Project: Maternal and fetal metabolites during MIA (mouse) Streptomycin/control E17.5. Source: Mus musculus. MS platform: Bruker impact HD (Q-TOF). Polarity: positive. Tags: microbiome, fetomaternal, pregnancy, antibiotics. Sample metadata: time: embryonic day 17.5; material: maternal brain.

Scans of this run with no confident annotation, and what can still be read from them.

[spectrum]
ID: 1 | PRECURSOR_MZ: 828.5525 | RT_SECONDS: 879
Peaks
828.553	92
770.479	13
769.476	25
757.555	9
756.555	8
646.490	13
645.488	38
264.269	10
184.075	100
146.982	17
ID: Ion formula probably C46H80NNaO8P+. Likely class: Glycerophospholipids. Confidence 0.63.

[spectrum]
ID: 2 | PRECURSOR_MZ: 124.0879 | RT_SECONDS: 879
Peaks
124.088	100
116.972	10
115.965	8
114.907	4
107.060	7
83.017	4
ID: Reads as inorganic or metal-containing ion. A better scan would help confirm this. Confidence 0.58.

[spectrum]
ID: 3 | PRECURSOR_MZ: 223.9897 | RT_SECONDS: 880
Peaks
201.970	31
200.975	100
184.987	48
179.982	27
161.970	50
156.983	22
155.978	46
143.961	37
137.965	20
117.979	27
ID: Reads as inorganic or metal-containing ion. Confidence 0.80.

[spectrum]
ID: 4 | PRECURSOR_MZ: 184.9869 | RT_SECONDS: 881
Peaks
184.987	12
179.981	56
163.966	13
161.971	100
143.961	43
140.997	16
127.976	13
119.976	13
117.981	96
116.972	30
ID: Reads as inorganic or metal-containing ion. Confidence 0.80.

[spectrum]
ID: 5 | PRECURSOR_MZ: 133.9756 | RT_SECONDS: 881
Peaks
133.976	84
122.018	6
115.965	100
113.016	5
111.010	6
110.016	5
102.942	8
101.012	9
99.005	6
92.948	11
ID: Reads as inorganic or metal-containing ion. Confidence 0.80.

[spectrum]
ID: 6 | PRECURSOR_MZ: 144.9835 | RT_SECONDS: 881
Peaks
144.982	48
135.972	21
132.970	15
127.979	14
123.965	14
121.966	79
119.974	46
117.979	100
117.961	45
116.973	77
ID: Reads as inorganic or metal-containing ion. Confidence 0.80.

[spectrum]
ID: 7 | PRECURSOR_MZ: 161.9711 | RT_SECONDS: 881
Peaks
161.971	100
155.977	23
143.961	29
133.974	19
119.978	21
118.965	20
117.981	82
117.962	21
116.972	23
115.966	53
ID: Reads as inorganic or metal-containing ion. A better scan would help confirm this. Confidence 0.72.

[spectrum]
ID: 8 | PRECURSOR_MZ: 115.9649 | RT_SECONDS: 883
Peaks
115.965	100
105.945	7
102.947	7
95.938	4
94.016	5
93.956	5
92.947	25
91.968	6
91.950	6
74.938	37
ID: Reads as inorganic or metal-containing ion. Confidence 0.80.

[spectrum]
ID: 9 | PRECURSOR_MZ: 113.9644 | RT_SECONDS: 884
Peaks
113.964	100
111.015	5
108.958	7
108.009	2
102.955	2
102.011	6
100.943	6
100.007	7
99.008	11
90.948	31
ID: Reads as inorganic or metal-containing ion. Confidence 0.80.

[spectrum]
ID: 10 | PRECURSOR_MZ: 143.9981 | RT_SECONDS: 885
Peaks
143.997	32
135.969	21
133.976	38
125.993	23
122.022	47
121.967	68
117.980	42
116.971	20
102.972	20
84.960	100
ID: Reads as inorganic or metal-containing ion. Confidence 0.80.

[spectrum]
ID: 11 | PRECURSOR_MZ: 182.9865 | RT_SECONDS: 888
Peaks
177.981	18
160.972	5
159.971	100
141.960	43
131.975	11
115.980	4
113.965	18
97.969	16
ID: Reads as inorganic or metal-containing ion. Confidence 0.80.

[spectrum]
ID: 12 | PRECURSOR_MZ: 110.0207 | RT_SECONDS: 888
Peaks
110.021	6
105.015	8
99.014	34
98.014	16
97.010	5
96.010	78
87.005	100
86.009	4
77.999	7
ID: Likely magnesium adduct ion: MgC2H4N3O+. A better scan would help confirm this. Confidence 0.90.

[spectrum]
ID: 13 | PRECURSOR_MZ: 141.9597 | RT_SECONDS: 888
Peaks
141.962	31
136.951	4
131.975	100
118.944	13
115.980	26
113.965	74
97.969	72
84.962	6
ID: Reads as inorganic or metal-containing ion. Confidence 0.80.

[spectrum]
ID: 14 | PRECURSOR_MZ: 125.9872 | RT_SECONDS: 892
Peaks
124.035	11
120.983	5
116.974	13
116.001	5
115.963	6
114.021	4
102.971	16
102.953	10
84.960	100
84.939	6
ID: Reads as inorganic or metal-containing ion. Confidence 0.80.

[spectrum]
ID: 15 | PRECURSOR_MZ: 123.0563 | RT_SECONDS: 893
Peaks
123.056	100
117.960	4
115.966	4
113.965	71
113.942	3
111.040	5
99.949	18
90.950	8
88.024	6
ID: Ion formula probably C6H7N2O+.

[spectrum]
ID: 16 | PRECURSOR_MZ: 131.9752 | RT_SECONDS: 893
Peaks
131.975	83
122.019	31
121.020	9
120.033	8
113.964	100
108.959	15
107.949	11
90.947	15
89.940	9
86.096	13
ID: Mass differences fit H2O to 113.964. Ion formula probably C3H2NO3S+. Confidence 0.53.

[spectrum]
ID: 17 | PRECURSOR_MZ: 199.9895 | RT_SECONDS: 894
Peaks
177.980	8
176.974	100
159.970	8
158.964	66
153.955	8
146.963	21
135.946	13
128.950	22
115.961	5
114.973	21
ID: Reads as inorganic or metal-containing ion. Confidence 0.80.

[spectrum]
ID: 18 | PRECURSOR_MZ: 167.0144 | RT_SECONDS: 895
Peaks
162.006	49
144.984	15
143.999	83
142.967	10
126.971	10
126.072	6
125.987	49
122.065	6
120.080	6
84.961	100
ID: Likely calcium adduct ion: CaC5H7N2O2+. A better scan would help confirm this. Confidence 0.83.

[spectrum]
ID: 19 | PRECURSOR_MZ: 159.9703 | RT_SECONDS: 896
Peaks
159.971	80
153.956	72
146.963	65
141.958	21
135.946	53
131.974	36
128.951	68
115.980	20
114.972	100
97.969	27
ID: Reads as inorganic or metal-containing ion. Confidence 0.80.

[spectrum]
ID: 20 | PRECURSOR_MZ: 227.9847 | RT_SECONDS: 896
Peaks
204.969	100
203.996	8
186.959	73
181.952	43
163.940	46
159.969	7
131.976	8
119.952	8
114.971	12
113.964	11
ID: Reads as inorganic or metal-containing ion. Confidence 0.80.

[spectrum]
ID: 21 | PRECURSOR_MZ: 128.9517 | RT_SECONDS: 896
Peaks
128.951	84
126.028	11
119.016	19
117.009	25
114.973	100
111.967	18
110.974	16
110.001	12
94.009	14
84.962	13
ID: Mass differences fit CO2 to 84.962.

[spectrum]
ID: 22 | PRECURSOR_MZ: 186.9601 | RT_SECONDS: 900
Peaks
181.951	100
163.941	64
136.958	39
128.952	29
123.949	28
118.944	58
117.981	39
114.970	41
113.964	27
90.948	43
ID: Reads as inorganic or metal-containing ion. Confidence 0.80.

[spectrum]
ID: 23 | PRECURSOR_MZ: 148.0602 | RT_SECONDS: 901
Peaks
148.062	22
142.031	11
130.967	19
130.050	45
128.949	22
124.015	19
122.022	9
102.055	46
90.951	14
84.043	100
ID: Mass differences fit H2O to 130.050, CH2O2 to 102.055, CH2O2 + H2O to 84.043. Ion C5H10NO4+, likely [M+H]+ of C5H9NO4; structure open.
